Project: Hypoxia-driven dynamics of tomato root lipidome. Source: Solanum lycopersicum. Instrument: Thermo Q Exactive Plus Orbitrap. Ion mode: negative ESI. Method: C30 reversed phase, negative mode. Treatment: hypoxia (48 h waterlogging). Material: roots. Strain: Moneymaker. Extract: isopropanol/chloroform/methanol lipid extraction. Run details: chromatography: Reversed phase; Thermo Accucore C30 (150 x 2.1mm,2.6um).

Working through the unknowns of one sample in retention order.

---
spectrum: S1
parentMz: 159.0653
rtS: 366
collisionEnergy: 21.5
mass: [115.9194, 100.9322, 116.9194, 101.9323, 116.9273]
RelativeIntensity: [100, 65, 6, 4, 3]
Likely inorganic or metal-containing ion. Estimated probability 0.80. The spectrum may be mixed.

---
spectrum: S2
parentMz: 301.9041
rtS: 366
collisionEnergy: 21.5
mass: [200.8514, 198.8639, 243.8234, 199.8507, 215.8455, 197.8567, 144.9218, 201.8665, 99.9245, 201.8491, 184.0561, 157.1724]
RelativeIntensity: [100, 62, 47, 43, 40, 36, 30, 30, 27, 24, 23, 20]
Likely inorganic or metal-containing ion. Estimated probability 0.80.

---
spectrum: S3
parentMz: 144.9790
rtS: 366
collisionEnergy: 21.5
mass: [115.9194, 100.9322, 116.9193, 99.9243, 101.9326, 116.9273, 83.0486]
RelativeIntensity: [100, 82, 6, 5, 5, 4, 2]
Likely inorganic or metal-containing ion. Estimated probability 0.80. The spectrum may be mixed.

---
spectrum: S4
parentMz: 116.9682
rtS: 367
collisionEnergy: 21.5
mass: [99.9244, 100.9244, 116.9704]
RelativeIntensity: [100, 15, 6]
Likely inorganic or metal-containing ion. A better scan would help confirm this. Estimated probability 0.78. The spectrum may be mixed.

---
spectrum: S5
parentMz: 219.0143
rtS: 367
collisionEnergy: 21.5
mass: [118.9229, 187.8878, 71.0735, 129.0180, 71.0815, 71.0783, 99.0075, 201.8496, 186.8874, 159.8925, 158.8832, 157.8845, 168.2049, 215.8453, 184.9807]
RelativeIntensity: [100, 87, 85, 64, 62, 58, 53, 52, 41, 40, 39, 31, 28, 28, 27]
Likely inorganic or metal-containing ion. Estimated probability 0.80. The spectrum may be mixed.

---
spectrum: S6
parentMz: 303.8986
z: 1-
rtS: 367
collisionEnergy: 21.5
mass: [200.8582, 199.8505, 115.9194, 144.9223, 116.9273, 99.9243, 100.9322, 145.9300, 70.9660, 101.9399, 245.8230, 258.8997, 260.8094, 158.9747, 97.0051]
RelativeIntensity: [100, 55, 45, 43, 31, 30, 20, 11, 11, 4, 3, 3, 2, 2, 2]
Likely inorganic or metal-containing ion. Estimated probability 0.80.

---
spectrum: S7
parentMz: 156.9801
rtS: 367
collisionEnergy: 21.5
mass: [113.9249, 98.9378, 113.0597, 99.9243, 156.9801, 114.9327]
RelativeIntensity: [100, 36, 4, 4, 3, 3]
Likely inorganic or metal-containing ion. Estimated probability 0.80.

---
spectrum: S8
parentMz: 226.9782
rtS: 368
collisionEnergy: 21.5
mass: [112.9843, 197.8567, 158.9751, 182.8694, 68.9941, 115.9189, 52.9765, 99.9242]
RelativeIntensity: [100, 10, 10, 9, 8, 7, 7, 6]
Likely inorganic or metal-containing ion. A better scan would help confirm this. Estimated probability 0.78.

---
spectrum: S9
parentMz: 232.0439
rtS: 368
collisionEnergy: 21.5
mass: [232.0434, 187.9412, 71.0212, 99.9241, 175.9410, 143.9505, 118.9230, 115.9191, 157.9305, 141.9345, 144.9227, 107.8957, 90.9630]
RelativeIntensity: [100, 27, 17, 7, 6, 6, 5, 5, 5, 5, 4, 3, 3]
Likely inorganic or metal-containing ion. Estimated probability 0.80. The spectrum may be mixed.

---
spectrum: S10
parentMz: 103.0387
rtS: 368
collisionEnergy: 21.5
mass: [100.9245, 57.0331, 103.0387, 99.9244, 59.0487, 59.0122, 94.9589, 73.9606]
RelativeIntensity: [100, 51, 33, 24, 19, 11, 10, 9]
Precursor loses CH2O2 to 57.0331. The spectrum may be mixed.

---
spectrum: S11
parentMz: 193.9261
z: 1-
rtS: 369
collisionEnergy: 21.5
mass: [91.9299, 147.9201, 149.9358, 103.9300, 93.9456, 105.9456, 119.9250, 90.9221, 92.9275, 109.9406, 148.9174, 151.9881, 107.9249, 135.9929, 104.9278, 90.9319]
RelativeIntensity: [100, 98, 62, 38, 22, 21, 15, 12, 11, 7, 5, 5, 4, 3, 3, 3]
Likely inorganic or metal-containing ion. Estimated probability 0.80.

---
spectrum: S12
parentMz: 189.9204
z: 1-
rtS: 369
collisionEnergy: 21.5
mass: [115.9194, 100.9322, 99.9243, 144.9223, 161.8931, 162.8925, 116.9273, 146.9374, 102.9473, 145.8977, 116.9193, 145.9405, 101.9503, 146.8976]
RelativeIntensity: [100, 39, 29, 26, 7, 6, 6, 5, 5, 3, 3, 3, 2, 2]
Likely inorganic or metal-containing ion. Estimated probability 0.80.

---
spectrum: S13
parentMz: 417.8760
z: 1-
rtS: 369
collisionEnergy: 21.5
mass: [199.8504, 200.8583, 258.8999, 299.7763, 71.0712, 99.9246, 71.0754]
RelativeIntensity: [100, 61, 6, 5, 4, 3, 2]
Likely inorganic or metal-containing ion. Estimated probability 0.80.

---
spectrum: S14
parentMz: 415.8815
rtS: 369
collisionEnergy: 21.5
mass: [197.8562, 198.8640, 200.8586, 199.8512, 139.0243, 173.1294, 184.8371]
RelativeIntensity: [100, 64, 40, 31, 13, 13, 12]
Likely inorganic or metal-containing ion. Estimated probability 0.80.

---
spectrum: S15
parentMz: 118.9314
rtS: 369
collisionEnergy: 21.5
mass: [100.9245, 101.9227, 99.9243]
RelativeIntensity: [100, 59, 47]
Likely inorganic or metal-containing ion. Estimated probability 0.80. The spectrum may be mixed.

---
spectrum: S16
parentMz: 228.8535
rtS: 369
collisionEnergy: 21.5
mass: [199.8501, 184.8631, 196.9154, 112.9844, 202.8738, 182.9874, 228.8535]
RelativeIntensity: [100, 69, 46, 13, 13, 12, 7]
Likely inorganic or metal-containing ion. Estimated probability 0.80. The spectrum may be mixed.

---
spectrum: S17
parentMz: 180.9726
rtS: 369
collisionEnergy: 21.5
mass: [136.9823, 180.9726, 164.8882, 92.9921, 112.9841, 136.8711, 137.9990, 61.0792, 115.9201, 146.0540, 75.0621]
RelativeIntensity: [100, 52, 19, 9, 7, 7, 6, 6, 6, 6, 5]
Likely inorganic or metal-containing ion. Estimated probability 0.80.

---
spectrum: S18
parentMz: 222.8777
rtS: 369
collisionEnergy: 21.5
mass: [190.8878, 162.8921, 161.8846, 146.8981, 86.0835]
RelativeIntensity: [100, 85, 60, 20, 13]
Likely inorganic or metal-containing ion. Estimated probability 0.80.

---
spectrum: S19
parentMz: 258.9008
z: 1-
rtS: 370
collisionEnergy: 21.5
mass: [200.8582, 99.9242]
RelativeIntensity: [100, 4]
Likely inorganic or metal-containing ion. A better scan would help confirm this. Estimated probability 0.78.
